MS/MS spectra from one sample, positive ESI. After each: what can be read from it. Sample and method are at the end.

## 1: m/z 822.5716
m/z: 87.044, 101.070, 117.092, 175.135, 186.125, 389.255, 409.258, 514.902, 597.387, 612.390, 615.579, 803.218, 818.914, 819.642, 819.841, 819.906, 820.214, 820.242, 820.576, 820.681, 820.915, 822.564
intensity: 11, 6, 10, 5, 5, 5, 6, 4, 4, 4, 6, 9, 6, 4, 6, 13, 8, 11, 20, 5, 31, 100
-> Fragments with one fitting formula: 101.070 C4H9N2O+, 87.044 C4H7O2+. RT 654 s.

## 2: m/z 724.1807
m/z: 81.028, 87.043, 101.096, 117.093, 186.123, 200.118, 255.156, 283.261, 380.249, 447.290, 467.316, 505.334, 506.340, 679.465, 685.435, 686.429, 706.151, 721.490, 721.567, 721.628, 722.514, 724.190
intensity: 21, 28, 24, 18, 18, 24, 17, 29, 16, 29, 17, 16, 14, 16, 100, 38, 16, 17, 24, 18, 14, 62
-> Fragments with one fitting formula: 101.096 C6H13O+, 87.043 C4H7O2+. RT 648 s.

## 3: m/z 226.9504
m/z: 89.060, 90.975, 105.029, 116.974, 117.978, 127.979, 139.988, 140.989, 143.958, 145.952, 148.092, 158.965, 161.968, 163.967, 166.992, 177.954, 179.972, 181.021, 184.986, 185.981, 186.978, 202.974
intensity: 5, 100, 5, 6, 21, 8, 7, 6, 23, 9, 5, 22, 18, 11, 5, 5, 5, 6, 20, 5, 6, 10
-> Likely inorganic or metal-containing ion. RT 663 s.

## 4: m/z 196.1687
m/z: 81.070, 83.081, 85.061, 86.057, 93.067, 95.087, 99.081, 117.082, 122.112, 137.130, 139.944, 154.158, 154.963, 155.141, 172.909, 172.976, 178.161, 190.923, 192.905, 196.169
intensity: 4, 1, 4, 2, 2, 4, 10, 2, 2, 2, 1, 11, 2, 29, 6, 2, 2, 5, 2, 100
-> The ion is C12H22NO+. A better scan would help confirm this. RT 663 s.
Assigned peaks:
196.169 C12H22NO+ (precursor)
155.141 C10H19O+ (C2H3N lost)
154.158 C10H20N+ (C2H2O lost)
99.081 C6H11O+ (C6H11N lost)
81.070 C6H9+

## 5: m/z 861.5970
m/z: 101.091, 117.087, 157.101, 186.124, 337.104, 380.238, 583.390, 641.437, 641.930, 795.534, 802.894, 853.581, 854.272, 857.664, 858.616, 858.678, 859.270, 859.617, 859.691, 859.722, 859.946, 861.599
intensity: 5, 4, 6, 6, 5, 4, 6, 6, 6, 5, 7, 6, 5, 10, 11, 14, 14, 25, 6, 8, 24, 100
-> Fragments with one fitting formula: 157.101 C12H13+. RT 641 s.

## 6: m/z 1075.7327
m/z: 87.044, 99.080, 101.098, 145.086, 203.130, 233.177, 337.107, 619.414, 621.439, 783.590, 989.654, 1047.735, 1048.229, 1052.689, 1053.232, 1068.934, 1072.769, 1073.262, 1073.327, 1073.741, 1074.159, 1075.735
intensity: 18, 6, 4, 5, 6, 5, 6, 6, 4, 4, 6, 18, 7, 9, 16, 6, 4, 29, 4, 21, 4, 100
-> Precursor loses CO to 1047.735. Fragments with one fitting formula: 145.086 C7H13O3+, 87.044 C4H7O2+. RT 644 s.

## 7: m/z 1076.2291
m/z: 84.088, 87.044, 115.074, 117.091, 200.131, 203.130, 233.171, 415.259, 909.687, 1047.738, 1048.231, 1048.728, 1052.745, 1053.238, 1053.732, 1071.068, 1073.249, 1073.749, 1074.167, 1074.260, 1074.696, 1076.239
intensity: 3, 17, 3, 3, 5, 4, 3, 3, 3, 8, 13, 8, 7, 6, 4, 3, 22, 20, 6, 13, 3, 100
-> Precursor loses CO to 1048.231. Fragments with one fitting formula: 117.091 C6H13O2+, 87.044 C4H7O2+. RT 643 s.

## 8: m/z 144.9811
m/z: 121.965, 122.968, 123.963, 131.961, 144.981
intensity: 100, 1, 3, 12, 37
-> Likely inorganic or metal-containing ion. RT 662 s.

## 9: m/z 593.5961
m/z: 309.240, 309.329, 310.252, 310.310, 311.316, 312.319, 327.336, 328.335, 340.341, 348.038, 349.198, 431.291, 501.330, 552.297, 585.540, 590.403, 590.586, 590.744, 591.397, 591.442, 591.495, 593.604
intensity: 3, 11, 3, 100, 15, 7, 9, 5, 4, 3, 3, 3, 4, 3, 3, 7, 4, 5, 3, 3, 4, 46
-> Tentatively CCCCCCCCCCCCCCCCCC(=O)NCCNC(=O)CCCCCCCCCCCCCCCCC or a related isomer (C38H76N2O2, [M+H]+). A better scan would help confirm this. RT 653 s.
Chance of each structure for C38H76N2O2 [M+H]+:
CCCCCCCCCCCCCCCCCC(=O)NCCNC(=O)CCCCCCCCCCCCCCCCC: 0.63
CC(C)CCCCCCCCCCCCCCC(=O)NCCNC(=O)CCCCCCCCCCCCCCC(C)C: 0.04
something else: 0.33
Assigned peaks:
327.336 C20H43N2O+
310.310 C20H40NO+

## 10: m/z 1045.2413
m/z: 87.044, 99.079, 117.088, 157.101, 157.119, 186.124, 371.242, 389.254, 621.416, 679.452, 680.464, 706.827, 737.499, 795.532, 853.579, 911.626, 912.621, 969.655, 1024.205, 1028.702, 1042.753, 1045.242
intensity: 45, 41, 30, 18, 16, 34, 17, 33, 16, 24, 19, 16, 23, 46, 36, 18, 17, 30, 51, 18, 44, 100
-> Fragments with one fitting formula: 157.101 C12H13+, 87.044 C4H7O2+. RT 632 s.

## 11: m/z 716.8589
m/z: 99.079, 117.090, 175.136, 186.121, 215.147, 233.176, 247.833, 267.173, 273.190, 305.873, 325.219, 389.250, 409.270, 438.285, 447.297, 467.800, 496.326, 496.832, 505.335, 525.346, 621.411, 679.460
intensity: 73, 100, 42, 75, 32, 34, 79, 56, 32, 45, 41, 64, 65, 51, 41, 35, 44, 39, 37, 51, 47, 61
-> No annotation. RT 659 s.

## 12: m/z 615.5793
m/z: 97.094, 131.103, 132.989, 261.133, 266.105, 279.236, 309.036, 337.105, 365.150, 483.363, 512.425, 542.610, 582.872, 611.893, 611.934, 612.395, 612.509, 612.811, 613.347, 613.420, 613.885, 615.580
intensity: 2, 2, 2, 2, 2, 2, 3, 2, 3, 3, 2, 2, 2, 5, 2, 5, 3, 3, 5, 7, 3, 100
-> Best ion formula, uncertain: C38H76N2NaO2+. This ion alone may not settle the call. RT 650 s.

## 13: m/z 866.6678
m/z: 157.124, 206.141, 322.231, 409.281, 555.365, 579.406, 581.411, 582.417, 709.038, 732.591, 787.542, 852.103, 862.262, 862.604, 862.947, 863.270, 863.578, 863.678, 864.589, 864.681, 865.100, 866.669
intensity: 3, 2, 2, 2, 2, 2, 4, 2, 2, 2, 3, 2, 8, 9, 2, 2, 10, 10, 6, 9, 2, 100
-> Best ion formula, uncertain: C48H93NNaO10+. This ion alone may not settle the call. RT 637 s.

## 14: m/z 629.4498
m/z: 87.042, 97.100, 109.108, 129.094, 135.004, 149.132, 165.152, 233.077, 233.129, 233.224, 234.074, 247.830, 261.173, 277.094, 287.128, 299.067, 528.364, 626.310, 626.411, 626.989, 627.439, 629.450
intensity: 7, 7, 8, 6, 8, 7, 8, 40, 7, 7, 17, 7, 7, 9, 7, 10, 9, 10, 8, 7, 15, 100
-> Best ion formula, uncertain: C37H61N2O6+. A better scan would help confirm this. RT 647 s.

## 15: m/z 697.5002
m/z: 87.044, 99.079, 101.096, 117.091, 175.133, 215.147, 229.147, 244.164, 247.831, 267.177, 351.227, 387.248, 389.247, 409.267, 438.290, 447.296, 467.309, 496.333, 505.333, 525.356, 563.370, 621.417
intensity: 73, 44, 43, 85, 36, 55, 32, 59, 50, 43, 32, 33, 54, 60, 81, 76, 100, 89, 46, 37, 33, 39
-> Fragments with one fitting formula: 117.091 C6H13O2+, 101.096 C6H13O+, 87.044 C4H7O2+. RT 637 s.

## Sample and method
Species: Homo sapiens
Instrument: maXis
Sample metadata: material: feces
Data set: Danone fermentation study
Repository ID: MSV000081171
